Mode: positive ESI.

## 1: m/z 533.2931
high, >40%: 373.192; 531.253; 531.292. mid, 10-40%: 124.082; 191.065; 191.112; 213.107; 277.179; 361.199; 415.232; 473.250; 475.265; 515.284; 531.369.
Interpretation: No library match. No confident formula. Precursor loses H2O to 515.284. Observed at 4.5 min.

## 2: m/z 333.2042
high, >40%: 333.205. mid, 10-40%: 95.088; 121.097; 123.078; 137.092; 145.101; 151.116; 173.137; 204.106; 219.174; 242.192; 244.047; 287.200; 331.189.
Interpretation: Tentative composition C20H29O4+. This scan alone may not settle the call. Observed at 4.5 min.

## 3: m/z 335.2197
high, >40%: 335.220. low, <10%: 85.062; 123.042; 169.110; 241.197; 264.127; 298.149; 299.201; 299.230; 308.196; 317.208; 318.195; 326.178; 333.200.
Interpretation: Tentative composition C20H31O4+. This scan alone may not settle the call. Observed at 4.5 min.

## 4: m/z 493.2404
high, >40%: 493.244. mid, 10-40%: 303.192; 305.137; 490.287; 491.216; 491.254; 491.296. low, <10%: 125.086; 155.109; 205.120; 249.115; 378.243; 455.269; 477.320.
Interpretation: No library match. No confident formula. Observed at 4.5 min.

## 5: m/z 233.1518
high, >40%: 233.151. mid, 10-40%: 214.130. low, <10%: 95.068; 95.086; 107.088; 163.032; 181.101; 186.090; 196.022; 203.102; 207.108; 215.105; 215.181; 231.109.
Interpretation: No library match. No confident formula. Low-mass fragments fit 95.086 C7H11+. Observed at 4.5 min.

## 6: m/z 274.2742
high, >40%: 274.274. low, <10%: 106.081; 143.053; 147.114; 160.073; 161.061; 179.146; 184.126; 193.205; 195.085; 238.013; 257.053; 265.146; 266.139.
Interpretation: Tentative composition C16H36NO2+. Observed at 4.6 min.

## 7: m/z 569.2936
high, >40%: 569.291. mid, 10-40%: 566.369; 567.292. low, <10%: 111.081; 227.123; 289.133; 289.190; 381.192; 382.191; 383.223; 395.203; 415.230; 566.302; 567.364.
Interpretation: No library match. No confident formula. Observed at 4.6 min.

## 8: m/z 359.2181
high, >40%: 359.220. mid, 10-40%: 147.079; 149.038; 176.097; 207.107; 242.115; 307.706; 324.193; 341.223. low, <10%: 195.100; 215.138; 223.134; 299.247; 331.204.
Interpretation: Tentative composition C20H32NaO4+. This scan alone may not settle the call. Observed at 4.6 min.

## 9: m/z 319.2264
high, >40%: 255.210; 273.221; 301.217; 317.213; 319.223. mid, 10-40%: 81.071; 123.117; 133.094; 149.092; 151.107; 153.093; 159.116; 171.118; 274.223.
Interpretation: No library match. No confident formula. Precursor loses H2O to 301.217, CH2O2 to 273.221, CH2O2 + H2O to 255.210. Low-mass fragments fit 159.116 C12H15+, 123.117 C9H15+. Observed at 4.6 min.

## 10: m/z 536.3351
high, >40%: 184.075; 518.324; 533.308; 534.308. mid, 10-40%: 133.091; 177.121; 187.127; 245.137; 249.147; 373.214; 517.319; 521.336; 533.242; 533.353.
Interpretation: Ion formula C26H51NO8P+; adduct and structure open. This scan alone may not settle the call. Observed at 4.7 min.

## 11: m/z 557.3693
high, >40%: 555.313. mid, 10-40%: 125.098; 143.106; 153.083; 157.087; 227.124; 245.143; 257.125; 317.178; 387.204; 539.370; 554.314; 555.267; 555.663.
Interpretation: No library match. No confident formula. Low-mass fragments fit 157.087 C8H13O3+. Observed at 4.7 min.

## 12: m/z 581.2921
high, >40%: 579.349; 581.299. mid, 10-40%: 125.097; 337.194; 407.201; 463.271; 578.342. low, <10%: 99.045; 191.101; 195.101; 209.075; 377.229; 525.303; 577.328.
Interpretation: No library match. No confident formula. Low-mass fragments fit 125.097 C8H13O+. Observed at 4.7 min.

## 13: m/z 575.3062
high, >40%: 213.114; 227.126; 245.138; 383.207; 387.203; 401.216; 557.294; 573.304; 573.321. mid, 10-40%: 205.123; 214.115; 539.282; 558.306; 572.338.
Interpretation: Tentative composition C28H47O12+. Observed at 4.7 min.

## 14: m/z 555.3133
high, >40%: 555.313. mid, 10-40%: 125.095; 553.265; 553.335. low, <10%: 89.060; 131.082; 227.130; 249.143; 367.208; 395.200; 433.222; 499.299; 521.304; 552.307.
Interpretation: Tentative composition C27H48NaO10+. This ion alone may not settle the call. Observed at 4.7 min.

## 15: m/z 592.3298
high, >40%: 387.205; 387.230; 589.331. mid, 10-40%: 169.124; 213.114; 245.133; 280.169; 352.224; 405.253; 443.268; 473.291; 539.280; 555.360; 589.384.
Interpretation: Tentative composition C28H50NO12+. This scan alone may not settle the call. Observed at 4.7 min.

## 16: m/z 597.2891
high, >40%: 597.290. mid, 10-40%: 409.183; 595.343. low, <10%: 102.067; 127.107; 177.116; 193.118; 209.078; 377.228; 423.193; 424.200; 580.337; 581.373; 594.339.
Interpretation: Tentative composition C28H46NaO12+. This scan alone may not settle the call. Observed at 4.7 min.

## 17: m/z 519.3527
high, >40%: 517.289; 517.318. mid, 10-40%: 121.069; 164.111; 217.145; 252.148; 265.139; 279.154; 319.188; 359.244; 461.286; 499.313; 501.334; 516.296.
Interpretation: Tentative composition C27H51O9+. This scan alone may not settle the call. Observed at 4.8 min.

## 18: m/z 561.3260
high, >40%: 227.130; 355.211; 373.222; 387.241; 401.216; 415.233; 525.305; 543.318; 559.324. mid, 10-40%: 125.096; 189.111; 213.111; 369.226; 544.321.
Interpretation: Tentative composition C28H49O11+. Observed at 4.8 min.
Peak formulas, by exact mass: 125.096 C8H13O+; 213.111 C11H17O4+; 355.211 C19H31O6+; 369.226 C20H33O6+; 373.222 C19H33O7+; 401.216 C20H33O8+; 415.233 C21H35O8+; 525.305 C28H45O9+ (loss of 2 H2O); 543.318 C28H47O10+ (loss of H2O)

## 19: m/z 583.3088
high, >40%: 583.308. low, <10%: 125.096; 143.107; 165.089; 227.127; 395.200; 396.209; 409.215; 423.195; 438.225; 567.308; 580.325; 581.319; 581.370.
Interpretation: Ion formula C28H48NaO11+; adduct and structure open. This ion alone may not settle the call. Observed at 4.8 min.

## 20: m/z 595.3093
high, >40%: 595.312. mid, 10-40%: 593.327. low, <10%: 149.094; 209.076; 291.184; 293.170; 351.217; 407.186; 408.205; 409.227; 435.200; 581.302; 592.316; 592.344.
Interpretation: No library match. No confident formula. Observed at 4.8 min.

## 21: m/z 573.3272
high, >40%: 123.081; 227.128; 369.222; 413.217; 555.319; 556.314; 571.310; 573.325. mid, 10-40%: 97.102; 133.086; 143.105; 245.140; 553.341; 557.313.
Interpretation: Tentative composition C29H49O11+. This ion alone may not settle the call. Some main peaks are unassigned, so the spectrum may be mixed. Observed at 4.8 min.

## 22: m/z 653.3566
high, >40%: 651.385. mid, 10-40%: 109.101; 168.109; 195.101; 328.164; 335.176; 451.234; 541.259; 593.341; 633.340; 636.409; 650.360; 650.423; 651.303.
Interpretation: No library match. No confident formula. Low-mass fragments fit 109.101 C8H13+. Observed at 4.9 min.

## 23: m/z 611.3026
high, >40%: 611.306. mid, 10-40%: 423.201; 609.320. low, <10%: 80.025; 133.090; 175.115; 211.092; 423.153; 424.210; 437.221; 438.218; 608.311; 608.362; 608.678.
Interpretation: Ion formula C29H48NaO12+; adduct and structure open. This scan alone may not settle the call. Observed at 4.9 min.

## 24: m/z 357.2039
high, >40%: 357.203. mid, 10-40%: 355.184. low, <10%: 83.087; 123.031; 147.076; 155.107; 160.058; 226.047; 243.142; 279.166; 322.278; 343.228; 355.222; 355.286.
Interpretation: Tentative composition C20H30NaO4+. This scan alone may not settle the call. Observed at 4.9 min.

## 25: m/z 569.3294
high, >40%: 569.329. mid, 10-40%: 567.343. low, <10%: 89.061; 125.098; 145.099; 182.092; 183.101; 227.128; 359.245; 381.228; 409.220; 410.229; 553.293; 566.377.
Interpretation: Tentative composition C30H49O10+. This scan alone may not settle the call. Observed at 4.9 min.

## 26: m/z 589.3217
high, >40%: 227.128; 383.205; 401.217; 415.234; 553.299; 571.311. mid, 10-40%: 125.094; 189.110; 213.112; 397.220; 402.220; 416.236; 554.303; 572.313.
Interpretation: Tentative composition C29H49O12+. Observed at 4.9 min.
Peak formulas, by exact mass: 213.112 C11H17O4+; 227.128 C12H19O4+; 383.205 C20H31O7+; 397.220 C21H33O7+; 401.217 C20H33O8+; 415.234 C21H35O8+; 553.299 C29H45O10+ (loss of 2 H2O); 571.311 C29H47O11+ (loss of H2O)

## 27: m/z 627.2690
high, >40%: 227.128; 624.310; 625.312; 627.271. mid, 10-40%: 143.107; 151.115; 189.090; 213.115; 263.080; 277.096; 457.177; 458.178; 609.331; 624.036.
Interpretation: Tentative composition C36H39N2O8+. This ion alone may not settle the call. Observed at 4.9 min.

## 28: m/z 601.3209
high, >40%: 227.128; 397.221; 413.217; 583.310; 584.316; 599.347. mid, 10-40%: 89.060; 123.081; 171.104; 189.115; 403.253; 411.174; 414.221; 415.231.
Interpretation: Ion formula C30H49O12+; adduct and structure open. This scan alone may not settle the call. (p = 0.91). Observed at 4.9 min.
Peak formulas, by exact mass: 89.060 C4H9O2+; 123.081 C8H11O+; 227.128 C12H19O4+; 397.221 C21H33O7+; 413.217 C21H33O8+; 583.310 C30H47O11+ (loss of H2O)

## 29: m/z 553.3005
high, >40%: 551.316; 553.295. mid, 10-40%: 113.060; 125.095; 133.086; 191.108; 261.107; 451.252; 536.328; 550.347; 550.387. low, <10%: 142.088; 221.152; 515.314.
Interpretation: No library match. No confident formula. Low-mass fragments fit 113.060 C6H9O2+. Observed at 4.9 min.
